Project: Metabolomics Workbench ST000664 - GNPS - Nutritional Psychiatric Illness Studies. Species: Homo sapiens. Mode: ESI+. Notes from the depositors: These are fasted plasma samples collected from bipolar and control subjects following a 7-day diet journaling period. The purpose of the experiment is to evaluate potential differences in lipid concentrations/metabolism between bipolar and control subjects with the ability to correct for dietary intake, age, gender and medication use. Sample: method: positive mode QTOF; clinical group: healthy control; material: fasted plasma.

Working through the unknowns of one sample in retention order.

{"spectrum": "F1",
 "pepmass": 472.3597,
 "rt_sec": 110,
 "data": [[71.0867, 2], [85.1024, 2], [89.0613, 2], [116.9678, 3], [121.0645, 7, "C8H9O+"], [133.0867, 7], [165.0904, 8, "C10H13O2+"], [177.1118, 2], [195.0359, 21], [209.1187, 5, "C12H17O3+"], [227.1244, 3], [261.2195, 8], [271.1512, 2], [305.2475, 8], [315.1807, 46, "C16H27O6+"], [391.3654, 2], [419.3513, 7], [437.3578, 3], [455.3391, 83, "C26H47O6+ loss of NH3"], [472.3609, 100, "precursor"]]}
Call: C26H50NO6+; most likely C26H46O6 as [M+NH4]+. No structure assigned. A better scan would help confirm this. Estimated probability 0.80.

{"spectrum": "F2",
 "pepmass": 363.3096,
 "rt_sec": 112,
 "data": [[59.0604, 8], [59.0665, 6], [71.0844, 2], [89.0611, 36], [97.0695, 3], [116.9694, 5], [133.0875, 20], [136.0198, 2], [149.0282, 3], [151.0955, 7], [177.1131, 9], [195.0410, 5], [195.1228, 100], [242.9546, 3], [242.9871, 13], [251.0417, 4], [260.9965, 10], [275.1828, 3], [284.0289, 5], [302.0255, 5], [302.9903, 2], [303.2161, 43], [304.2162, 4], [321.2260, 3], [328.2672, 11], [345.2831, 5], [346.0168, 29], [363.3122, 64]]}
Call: Composition C20H43O5+; not identified further. A better scan would help confirm this.

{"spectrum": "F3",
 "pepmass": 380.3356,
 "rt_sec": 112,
 "data": [[89.0608, 18], [133.0854, 19], [151.0966, 4], [177.1113, 7], [195.1224, 100, "C8H19O5+"], [320.1965, 5], [363.3098, 66, "C20H43O5+ loss of NH3"], [380.3360, 31, "precursor"]]}
Call: Likely 3,6,9,12-Tetraoxatetracosan-1-ol, CCCCCCCCCCCCOCCOCCOCCOCCO or a close isomer (C20H42O5, [M+NH4]+). Class: Organooxygen compounds. Estimated probability 0.79.
Structure candidates for C20H42O5 [M+NH4]+, most likely first: 3,6,9,12-Tetraoxatetracosan-1-ol, CCCCCCCCCCCCOCCOCCOCCOCCO (0.79); 2-[2-[2-[2-(3-methylundecoxy)ethoxy]ethoxy]ethoxy]ethanol, CCCCCCCCC(C)CCOCCOCCOCCOCCO (0.04); other (0.17)

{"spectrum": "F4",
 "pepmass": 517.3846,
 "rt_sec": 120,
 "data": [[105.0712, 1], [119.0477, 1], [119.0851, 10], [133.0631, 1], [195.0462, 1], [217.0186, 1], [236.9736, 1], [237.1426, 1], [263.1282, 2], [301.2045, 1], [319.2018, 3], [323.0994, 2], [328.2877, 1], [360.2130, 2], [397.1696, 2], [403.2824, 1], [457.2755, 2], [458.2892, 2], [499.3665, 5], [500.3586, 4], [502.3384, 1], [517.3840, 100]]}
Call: Best ion formula, uncertain: C30H54NaO5+. Another ion of the same compound would help confirm this.

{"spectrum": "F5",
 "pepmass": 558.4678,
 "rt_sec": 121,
 "data": [[121.1030, 5], [125.1324, 5, "C9H17+"], [133.1010, 11, "C10H13+"], [137.1358, 8], [151.1133, 4], [175.1450, 7], [179.1803, 5, "C13H23+"], [189.1638, 5, "C14H21+"], [193.1635, 4], [207.1731, 16, "C14H23O+"], [225.1844, 20, "C14H25O2+"], [243.1945, 8, "C14H27O3+"], [245.2257, 9, "C18H29+"], [261.2068, 29, "C14H29O4+"], [263.2393, 27], [281.2489, 97, "C18H33O2+"], [299.2585, 32, "C18H35O3+"], [299.2744, 13, "C22H35+"], [317.2684, 51, "C18H37O4+"], [347.2935, 6], [417.2987, 31], [469.4077, 10, "C32H53O2+ loss of H11NO4"], [475.0171, 8], [487.4195, 5], [505.4267, 100, "C32H57O4+ loss of 2 H2O + NH3"], [523.4321, 67], [541.4468, 45, "C32H61O6+ loss of NH3"], [558.4606, 35]]}
Call: Best ion formula, uncertain: C32H64NO6+. Estimated probability 0.89.

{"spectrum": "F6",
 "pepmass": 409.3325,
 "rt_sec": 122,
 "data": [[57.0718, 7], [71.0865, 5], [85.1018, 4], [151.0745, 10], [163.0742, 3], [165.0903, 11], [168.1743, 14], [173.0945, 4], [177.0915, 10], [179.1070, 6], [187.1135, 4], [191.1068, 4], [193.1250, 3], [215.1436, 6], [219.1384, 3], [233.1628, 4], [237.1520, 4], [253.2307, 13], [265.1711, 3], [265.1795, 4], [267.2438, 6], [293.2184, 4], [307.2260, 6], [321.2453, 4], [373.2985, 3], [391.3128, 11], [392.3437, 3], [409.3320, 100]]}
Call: Best ion formula, uncertain: C25H45O4+. A better scan would help confirm this.

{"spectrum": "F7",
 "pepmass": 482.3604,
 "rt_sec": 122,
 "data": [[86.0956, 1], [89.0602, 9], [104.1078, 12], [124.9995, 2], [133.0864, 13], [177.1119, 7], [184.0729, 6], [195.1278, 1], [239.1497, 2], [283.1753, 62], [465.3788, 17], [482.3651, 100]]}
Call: Best ion formula, uncertain: C24H53NO6P+.

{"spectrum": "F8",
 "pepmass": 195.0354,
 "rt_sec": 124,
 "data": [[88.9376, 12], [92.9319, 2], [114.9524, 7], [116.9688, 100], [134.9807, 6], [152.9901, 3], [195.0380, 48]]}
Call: Reads as inorganic or metal-containing ion. Estimated probability 0.80.

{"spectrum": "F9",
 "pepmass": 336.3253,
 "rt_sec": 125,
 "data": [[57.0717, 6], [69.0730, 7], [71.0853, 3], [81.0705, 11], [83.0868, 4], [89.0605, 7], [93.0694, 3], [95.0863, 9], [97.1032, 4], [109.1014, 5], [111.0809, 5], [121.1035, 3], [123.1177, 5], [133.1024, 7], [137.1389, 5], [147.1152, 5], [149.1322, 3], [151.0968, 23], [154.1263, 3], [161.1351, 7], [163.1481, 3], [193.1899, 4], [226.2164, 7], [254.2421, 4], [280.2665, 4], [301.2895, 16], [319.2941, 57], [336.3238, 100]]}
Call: Best ion formula, uncertain: C22H42NO+.

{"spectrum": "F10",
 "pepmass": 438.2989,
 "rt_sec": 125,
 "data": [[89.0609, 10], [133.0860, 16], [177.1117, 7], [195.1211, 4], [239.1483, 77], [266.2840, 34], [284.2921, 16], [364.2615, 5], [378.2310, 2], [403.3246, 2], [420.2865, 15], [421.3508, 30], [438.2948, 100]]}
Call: Best ion formula, uncertain: C21H45NO6P+.

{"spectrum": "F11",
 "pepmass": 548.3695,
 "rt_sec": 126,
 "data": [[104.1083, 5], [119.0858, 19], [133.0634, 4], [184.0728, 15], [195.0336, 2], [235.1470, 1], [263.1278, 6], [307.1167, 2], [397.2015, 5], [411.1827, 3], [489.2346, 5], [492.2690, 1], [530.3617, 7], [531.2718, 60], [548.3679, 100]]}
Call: Composition C28H55NO7P+; not identified further.

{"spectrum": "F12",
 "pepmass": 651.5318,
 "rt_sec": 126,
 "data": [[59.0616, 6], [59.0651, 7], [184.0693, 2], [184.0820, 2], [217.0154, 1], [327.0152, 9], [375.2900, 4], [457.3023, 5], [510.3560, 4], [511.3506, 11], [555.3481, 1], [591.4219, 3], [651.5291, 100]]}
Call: Best ion formula, uncertain: C38H71N2O6+. Another ion of the same compound would help confirm this.

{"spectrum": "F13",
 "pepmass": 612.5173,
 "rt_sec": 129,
 "data": [[185.1171, 4], [279.2286, 3], [357.3515, 3], [375.3629, 8, "C26H47O+"], [391.3556, 10, "C26H47O2+"], [393.3690, 3], [399.3250, 3], [403.3604, 3], [405.3735, 8, "C27H49O2+"], [417.3289, 2], [421.3644, 3], [435.3468, 13], [541.4561, 8], [553.2586, 2], [559.4716, 34, "C36H63O4+ loss of 2 H2O + NH3"], [577.4833, 100, "C36H65O5+ loss of H2O + NH3"], [595.4890, 55], [612.5133, 9, "precursor"]]}
Call: Best ion formula, uncertain: C36H70NO6+. Another ion of the same compound would help confirm this. Estimated probability 0.86.

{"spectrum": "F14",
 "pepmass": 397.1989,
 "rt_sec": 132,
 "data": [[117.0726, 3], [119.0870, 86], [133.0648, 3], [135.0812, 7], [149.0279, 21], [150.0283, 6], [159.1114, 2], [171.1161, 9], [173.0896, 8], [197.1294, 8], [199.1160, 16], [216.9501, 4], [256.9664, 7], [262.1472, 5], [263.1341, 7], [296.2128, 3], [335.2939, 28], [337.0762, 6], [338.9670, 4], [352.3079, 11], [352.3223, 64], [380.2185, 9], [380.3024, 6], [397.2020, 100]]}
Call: Best ion formula, uncertain: C24H29O5+. A better scan would help confirm this.

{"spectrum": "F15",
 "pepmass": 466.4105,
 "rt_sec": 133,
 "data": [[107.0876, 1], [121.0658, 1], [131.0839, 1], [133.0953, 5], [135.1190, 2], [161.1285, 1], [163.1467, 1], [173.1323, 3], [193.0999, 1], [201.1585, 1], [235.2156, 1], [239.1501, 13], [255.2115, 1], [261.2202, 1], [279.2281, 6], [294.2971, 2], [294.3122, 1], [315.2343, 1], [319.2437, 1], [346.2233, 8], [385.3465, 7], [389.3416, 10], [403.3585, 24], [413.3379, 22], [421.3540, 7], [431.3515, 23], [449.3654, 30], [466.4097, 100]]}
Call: Precursor loses C2H7N to 421.3540. Small ions: 173.1323 C13H17+.

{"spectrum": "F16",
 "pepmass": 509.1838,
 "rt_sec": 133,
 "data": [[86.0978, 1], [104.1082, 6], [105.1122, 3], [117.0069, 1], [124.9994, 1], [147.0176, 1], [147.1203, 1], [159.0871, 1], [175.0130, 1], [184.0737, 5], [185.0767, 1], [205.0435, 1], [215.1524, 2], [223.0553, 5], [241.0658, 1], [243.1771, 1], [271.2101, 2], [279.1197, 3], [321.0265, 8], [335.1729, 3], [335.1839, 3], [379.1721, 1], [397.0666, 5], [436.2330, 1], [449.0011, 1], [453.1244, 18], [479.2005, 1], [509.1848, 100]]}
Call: Precursor loses C4H8 to 453.1244. Small ions: 104.1082 C5H14NO+. Often a marker: 104.1082 (choline); isomers are possible.

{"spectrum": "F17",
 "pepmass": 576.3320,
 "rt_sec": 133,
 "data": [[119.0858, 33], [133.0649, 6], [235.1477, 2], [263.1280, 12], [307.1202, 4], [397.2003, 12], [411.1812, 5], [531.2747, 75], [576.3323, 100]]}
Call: Precursor loses C2H7N to 531.2747. Small ions: 119.0858 C9H11+. Candidate ion formulas, none certain: C35H46NO6+ (100% of fragment height).

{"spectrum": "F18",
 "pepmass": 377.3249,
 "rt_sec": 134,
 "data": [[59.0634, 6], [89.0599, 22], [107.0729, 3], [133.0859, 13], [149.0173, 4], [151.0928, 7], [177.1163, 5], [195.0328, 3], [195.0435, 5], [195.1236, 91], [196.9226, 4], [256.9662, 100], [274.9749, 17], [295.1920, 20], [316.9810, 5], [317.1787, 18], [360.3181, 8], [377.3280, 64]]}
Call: Best ion formula, uncertain: C21H45O5+.

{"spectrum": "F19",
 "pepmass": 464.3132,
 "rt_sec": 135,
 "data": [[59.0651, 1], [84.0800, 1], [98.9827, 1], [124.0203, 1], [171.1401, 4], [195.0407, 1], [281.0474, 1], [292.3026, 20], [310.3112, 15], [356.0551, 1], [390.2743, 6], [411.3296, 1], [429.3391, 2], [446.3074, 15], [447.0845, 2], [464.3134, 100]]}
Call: Composition C23H47NO6P+; not identified further. A better scan would help confirm this.
